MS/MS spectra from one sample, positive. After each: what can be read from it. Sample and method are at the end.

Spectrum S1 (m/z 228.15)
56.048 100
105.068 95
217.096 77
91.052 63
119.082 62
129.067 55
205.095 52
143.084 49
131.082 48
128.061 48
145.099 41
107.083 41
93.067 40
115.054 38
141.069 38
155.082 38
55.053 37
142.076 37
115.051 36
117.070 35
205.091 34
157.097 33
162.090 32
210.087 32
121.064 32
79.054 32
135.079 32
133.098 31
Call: Fragments with one fitting formula: 117.070 C9H9+, 115.054 C9H7+. No confident formula. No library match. Eluted at 18.1 min.

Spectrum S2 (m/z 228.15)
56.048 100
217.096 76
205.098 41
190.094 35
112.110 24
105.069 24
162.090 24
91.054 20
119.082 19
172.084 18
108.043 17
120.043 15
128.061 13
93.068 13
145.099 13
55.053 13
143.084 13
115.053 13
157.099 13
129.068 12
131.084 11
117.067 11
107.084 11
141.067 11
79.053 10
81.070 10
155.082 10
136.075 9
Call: Fragments with one fitting formula: 81.070 C6H9+. No confident formula. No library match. Eluted at 18.1 min.

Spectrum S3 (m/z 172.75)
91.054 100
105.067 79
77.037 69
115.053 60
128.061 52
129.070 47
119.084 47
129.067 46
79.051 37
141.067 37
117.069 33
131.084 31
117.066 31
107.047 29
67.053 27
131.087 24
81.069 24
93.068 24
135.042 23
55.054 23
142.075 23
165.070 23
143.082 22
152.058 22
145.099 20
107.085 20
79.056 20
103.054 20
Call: No confident formula. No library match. Eluted at 18.1 min.

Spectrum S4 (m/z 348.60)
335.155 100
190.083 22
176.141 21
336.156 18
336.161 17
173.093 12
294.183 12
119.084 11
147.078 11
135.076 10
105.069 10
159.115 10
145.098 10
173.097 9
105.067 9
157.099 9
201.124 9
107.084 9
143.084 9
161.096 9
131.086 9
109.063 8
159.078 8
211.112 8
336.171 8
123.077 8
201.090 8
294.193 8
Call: No confident formula. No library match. Eluted at 18.1 min.

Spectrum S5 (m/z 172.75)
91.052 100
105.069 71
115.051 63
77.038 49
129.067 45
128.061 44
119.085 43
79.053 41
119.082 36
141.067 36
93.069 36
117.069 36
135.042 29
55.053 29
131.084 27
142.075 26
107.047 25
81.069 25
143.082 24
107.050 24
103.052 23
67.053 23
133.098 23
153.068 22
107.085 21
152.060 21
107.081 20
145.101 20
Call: No confident formula. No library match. Eluted at 18.1 min.

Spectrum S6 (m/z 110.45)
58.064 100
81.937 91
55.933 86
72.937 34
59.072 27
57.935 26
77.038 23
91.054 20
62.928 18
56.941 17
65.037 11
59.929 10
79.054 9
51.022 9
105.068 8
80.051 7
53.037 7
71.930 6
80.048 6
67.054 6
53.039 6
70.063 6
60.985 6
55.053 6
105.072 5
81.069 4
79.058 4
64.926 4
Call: No confident formula. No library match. Eluted at 18.1 min.

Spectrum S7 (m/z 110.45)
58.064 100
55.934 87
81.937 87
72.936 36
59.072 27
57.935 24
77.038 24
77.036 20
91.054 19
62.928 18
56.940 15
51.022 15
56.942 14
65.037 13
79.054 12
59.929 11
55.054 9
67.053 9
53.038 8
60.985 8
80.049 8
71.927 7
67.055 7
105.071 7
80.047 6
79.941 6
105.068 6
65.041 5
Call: No confident formula. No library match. Eluted at 18.1 min.

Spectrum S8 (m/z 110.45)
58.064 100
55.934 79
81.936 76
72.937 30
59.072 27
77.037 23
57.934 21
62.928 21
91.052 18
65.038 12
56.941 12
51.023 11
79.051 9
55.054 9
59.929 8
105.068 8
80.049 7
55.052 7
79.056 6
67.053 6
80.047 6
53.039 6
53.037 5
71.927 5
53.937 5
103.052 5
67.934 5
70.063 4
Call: No confident formula. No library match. Eluted at 18.1 min.

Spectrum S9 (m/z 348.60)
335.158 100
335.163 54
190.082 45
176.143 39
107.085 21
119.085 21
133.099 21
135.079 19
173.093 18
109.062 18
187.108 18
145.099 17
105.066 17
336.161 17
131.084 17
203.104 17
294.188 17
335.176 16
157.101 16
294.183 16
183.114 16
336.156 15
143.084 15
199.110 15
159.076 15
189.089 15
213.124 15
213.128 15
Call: Fragments with one fitting formula: 119.085 C9H11+. No confident formula. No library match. Eluted at 18.1 min.

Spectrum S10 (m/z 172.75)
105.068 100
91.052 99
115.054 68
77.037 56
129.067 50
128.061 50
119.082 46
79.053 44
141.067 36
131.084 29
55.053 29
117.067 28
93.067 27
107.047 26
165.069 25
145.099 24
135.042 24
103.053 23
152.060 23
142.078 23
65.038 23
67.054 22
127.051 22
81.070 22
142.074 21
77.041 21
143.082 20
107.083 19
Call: No confident formula. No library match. Eluted at 18.1 min.

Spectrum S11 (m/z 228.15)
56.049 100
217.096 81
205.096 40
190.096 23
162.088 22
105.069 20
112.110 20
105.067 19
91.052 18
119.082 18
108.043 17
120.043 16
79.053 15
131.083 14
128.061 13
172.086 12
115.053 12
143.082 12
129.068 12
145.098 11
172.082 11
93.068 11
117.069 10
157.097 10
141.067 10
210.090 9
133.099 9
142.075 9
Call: Fragments with one fitting formula: 56.049 C3H6N+. No confident formula. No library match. Eluted at 18.1 min.

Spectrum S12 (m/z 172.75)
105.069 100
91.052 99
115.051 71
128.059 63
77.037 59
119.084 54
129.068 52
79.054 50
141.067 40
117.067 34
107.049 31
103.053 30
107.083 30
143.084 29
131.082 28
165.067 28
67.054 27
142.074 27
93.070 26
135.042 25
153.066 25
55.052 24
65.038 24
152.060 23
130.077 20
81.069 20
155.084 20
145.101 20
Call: No confident formula. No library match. Eluted at 18.1 min.

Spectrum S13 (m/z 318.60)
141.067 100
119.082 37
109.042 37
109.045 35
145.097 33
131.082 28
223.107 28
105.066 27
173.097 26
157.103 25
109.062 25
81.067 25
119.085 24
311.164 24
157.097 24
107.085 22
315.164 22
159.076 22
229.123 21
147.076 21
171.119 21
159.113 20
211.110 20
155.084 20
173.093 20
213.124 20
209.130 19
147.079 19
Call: No confident formula. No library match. Eluted at 18.1 min.

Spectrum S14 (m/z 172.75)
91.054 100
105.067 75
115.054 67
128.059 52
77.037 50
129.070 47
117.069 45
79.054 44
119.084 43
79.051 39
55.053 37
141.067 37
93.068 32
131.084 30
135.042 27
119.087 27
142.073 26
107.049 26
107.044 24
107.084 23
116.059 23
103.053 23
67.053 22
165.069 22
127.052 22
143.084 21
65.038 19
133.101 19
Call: No confident formula. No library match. Eluted at 18.1 min.

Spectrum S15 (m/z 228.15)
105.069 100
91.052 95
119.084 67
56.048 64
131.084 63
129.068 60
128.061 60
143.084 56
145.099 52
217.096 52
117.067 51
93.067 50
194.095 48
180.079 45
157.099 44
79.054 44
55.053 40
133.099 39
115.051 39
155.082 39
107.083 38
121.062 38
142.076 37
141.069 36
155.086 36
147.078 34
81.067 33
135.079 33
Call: Fragments with one fitting formula: 155.086 C12H11+. No confident formula. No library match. Eluted at 18.1 min.

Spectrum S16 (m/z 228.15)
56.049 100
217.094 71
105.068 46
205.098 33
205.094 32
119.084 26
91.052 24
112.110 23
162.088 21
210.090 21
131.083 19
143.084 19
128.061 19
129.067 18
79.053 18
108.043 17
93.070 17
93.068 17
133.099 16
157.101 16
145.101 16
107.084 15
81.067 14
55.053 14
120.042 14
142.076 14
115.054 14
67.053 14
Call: Fragments with one fitting formula: 115.054 C9H7+, 93.070 C7H9+, 56.049 C3H6N+. No confident formula. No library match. Eluted at 18.1 min.

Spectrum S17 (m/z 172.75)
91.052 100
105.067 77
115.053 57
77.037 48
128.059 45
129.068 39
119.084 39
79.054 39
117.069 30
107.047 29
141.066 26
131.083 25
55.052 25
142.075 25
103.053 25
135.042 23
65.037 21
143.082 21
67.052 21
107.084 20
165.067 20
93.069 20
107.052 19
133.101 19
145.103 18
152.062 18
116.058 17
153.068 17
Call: No confident formula. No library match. Eluted at 18.1 min.

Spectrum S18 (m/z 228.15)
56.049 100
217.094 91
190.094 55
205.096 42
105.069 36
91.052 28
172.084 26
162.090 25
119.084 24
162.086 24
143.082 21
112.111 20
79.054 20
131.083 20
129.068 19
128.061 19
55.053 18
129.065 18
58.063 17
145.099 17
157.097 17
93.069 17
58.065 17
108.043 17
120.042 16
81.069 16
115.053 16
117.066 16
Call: Fragments with one fitting formula: 79.054 C6H7+, 58.065 C3H8N+, 56.049 C3H6N+. No confident formula. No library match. Eluted at 18.1 min.

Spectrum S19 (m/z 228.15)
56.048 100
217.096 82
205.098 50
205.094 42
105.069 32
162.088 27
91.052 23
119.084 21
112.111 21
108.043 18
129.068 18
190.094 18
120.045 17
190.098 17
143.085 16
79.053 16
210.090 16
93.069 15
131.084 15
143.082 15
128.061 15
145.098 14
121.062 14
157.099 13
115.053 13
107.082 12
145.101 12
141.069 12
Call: No confident formula. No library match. Eluted at 18.1 min.

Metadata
Organism listed for the study: Water
Material: river water passive sampler extract
Method: in-house method, reversed-phase LC-HRMS
